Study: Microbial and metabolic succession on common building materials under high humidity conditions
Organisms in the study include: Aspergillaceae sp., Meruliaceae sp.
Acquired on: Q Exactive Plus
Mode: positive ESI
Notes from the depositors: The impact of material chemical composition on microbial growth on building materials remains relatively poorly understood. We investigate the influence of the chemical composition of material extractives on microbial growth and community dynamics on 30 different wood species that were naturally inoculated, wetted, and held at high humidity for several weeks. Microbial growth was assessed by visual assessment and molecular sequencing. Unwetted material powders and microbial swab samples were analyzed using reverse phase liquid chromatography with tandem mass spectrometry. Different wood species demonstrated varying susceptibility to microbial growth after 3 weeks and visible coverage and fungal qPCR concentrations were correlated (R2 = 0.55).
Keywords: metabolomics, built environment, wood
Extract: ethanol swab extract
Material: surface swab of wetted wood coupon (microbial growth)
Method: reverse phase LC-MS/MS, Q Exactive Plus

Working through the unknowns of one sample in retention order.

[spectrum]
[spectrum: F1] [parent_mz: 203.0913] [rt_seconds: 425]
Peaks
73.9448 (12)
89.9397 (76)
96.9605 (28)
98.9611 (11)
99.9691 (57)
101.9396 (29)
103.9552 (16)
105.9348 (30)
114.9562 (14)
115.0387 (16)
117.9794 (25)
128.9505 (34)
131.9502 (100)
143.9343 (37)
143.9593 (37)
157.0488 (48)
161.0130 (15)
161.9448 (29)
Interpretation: Likely inorganic or metal-containing ion. Confidence 0.80.

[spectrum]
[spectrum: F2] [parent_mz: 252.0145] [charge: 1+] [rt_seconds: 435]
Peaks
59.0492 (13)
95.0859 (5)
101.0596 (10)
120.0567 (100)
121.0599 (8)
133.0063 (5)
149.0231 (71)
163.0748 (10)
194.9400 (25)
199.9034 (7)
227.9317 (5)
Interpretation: Formula: undetermined. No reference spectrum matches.

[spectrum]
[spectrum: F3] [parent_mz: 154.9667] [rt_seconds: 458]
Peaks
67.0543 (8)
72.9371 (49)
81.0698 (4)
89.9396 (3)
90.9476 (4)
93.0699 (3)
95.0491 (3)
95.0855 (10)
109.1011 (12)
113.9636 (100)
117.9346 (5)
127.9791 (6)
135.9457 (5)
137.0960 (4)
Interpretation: Likely inorganic or metal-containing ion. Confidence 0.80.

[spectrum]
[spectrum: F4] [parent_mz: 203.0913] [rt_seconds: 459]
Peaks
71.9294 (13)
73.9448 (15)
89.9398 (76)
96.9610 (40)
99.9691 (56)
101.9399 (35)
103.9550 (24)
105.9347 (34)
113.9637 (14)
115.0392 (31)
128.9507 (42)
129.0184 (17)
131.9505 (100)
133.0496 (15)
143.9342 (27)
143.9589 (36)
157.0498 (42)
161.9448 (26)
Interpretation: Likely inorganic or metal-containing ion. Confidence 0.80.

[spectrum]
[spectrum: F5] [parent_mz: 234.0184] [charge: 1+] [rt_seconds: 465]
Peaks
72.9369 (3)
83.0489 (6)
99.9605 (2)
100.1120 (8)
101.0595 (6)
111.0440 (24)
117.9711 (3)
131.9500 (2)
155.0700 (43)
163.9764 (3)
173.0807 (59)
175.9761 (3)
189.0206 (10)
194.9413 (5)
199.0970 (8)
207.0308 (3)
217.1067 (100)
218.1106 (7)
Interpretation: Fragments with one fitting formula: 83.0489 C5H7O+. Formula: undetermined. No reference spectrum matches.

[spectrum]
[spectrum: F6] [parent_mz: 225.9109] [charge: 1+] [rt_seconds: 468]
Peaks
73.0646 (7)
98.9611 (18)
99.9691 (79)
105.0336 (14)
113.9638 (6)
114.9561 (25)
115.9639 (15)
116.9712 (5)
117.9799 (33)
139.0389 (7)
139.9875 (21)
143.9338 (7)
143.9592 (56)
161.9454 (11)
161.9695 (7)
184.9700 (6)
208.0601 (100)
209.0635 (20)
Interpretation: Likely inorganic or metal-containing ion. Confidence 0.65.

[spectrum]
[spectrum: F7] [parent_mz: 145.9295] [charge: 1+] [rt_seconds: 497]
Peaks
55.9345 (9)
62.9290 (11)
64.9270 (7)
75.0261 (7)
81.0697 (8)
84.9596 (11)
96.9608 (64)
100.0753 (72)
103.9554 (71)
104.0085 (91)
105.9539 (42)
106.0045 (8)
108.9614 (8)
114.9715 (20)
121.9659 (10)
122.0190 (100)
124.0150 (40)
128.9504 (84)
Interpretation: Likely iron adduct ion: FeC2H2O4+. Confidence 0.97.

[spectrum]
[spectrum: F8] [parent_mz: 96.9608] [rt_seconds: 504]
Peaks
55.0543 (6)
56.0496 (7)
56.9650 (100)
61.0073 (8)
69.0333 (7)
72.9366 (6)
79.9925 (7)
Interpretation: Formula: undetermined. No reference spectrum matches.

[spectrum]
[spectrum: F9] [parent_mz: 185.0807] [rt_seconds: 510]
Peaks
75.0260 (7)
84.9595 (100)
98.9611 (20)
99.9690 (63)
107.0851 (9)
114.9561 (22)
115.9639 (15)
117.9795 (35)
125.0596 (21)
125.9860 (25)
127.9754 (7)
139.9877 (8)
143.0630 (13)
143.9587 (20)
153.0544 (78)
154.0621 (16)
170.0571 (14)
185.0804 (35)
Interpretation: Likely formula C9H12O4 ([M+H]+, ion C9H13O4+). Some main peaks are unassigned, so the spectrum may be mixed.

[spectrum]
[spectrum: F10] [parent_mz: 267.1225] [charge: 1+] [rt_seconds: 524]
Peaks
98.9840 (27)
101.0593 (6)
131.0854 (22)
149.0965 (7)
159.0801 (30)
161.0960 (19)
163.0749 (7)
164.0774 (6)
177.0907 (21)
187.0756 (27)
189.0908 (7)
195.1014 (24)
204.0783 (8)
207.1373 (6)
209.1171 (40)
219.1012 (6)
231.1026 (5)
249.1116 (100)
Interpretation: Likely formula C14H18O5 ([M+H]+, ion C14H19O5+). A better scan would help confirm this. Confidence 0.87.
Peaks:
  101.0593 C5H9O2+
  131.0854 C10H11+
  149.0965 C10H13O+
  159.0801 C11H11O+
  161.0960 C11H13O+
  163.0749 C10H11O2+
  177.0907 C11H13O2+ (loss of C3H6O3)
  187.0756 C12H11O2+ (loss of C2H8O3)
  189.0908 C12H13O2+ (loss of C2H6O3)
  195.1014 C11H15O3+ (loss of C3H4O2)
  209.1171 C12H17O3+ (loss of C2H2O2)
  219.1012 C13H15O3+ (loss of CH4O2)
  249.1116 C14H17O4+ (loss of H2O)

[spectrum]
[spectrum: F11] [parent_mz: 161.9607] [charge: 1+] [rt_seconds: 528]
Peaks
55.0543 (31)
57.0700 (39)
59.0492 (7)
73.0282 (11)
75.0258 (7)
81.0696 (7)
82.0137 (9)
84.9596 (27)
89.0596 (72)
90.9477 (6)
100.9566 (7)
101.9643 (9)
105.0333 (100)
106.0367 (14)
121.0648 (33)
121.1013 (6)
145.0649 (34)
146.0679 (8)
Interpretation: Formula: undetermined. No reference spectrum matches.

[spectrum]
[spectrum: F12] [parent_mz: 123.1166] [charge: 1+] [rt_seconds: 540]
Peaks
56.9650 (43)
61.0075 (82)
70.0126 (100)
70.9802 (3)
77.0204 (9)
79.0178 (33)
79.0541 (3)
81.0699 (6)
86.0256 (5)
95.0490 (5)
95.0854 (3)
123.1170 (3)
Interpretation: Ion formula probably C9H15+. May be an in-source fragment. Some main peaks are unassigned, so the spectrum may be mixed.

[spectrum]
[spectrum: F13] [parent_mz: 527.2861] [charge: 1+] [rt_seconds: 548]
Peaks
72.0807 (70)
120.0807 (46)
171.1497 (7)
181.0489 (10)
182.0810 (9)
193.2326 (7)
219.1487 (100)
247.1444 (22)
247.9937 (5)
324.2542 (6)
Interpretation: Tentatively Val-Phe-Val-Tyr, CC(C)C(N)C(=O)NC(Cc1ccccc1)C(=O)NC(C(=O)NC(Cc1ccc(O)cc1)C(=O)O)C(C)C or a related isomer (C28H38N4O6, [M+H]+). Confidence 0.52.
Possible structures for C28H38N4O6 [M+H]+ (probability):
  Bilaid B, CC(C)C(NC(=O)C(N)Cc1ccccc1)C(=O)NC(C(=O)NC(Cc1ccc(O)cc1)C(=O)O)C(C)C: 0.30
  Val-Phe-Val-Tyr, CC(C)C(N)C(=O)NC(Cc1ccccc1)C(=O)NC(C(=O)NC(Cc1ccc(O)cc1)C(=O)O)C(C)C: 0.10
  not listed: 0.60
Peaks:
  72.0807 C4H10N+
  120.0807 C8H10N+
  171.1497 C9H19N2O+
  181.0489 C9H9O4+
  182.0810 C9H12NO3+
  219.1487 C13H19N2O+
  247.1444 C14H19N2O2+
  324.2542 C19H34NO3+

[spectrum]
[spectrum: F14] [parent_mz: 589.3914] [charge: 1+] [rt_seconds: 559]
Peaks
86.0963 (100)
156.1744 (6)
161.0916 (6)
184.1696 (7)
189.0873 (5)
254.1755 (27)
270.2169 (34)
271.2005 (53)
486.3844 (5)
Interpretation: Likely formula C27H52N6O8 ([M+H]+, ion C27H53N6O8+). Confidence 0.87.
Peaks:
  86.0963 C5H12N+
  156.1744 C10H22N+
  161.0916 C6H13N2O3+
  184.1696 C11H22NO+
  254.1755 C14H24NO3+
  270.2169 C14H28N3O2+
  271.2005 C14H27N2O3+

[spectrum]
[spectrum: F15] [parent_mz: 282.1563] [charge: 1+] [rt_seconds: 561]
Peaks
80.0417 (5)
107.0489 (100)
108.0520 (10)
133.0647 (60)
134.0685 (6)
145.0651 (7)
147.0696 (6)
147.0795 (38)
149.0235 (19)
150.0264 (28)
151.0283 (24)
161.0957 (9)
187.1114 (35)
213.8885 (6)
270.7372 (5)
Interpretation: Fragments with one fitting formula: 107.0489 C7H7O+. Formula: undetermined. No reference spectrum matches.

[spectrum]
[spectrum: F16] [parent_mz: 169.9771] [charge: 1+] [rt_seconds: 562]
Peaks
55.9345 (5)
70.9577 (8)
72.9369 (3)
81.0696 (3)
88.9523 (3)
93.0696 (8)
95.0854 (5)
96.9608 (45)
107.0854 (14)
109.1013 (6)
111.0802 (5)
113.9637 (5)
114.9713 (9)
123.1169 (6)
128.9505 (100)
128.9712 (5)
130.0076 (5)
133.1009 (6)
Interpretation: Likely iron adduct ion: FeC4H6N2O2+. Confidence 0.97.

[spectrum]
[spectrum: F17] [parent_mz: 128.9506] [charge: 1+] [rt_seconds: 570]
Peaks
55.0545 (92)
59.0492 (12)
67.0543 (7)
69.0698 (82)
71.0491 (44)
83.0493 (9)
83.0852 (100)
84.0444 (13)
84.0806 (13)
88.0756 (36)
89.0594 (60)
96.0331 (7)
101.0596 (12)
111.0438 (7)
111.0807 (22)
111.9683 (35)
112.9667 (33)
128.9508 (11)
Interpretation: Formula: undetermined. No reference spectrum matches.

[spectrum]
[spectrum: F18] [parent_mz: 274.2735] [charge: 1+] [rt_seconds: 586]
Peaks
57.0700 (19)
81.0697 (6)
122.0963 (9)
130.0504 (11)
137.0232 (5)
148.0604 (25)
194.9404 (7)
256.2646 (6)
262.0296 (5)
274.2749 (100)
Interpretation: Ion formula C16H36NO2+; adduct and structure open.

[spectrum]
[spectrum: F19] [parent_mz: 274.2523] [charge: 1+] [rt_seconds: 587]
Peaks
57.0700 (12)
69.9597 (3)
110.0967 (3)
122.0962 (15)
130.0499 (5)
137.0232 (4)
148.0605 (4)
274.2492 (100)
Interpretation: Fragments with one fitting formula: 122.0962 C8H12N+, 110.0967 C7H12N+, 57.0700 C4H9+. Formula: undetermined. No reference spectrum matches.

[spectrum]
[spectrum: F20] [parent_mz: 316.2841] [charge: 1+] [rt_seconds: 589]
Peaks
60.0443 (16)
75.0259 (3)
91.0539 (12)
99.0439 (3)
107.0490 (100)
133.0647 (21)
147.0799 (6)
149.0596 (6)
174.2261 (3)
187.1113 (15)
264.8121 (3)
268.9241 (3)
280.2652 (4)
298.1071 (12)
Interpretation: Ion formula probably C18H38NO3+. Confidence 0.58.
Peaks:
  60.0443 C2H6NO+
  91.0539 C7H7+
  107.0490 C7H7O+

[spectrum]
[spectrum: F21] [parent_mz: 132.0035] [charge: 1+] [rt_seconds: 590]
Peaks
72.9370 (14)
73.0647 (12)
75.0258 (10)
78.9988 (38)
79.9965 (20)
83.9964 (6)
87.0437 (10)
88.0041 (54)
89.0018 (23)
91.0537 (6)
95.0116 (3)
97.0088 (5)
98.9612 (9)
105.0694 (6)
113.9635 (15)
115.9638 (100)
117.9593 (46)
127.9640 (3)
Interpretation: Formula: undetermined. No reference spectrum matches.

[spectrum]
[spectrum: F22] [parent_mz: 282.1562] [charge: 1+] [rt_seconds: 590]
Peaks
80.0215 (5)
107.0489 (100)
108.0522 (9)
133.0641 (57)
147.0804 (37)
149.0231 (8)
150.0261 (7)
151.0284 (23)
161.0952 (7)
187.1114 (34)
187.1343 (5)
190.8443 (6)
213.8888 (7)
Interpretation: Fragments with one fitting formula: 107.0489 C7H7O+. Formula: undetermined. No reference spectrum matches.

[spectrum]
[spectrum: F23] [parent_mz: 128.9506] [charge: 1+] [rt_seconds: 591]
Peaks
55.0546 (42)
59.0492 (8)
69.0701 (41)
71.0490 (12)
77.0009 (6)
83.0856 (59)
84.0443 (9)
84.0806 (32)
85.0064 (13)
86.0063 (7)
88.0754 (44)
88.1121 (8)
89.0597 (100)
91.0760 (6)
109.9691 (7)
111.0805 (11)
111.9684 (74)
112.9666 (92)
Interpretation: Formula: undetermined. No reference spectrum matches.

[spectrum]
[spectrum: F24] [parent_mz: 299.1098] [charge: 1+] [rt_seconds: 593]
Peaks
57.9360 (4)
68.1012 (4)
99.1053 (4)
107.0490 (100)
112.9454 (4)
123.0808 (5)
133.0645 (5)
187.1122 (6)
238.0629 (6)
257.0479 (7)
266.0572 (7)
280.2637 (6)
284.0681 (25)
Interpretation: [M+Na]+ of C12H20O7, probably Triethyl citrate, CCOC(=O)CC(O)(CC(=O)OCC)C(=O)OCC. Likely class: Carboxylic acids and derivatives. This ion alone may not settle the call. Confidence 0.80.
Peaks:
  107.0490 C7H7O+
  123.0808 C8H11O+
  133.0645 C9H9O+

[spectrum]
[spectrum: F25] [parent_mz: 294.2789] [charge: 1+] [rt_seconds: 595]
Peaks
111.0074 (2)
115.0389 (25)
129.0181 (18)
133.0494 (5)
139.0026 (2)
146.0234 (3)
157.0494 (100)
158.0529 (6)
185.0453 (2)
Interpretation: Formula: undetermined. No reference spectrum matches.
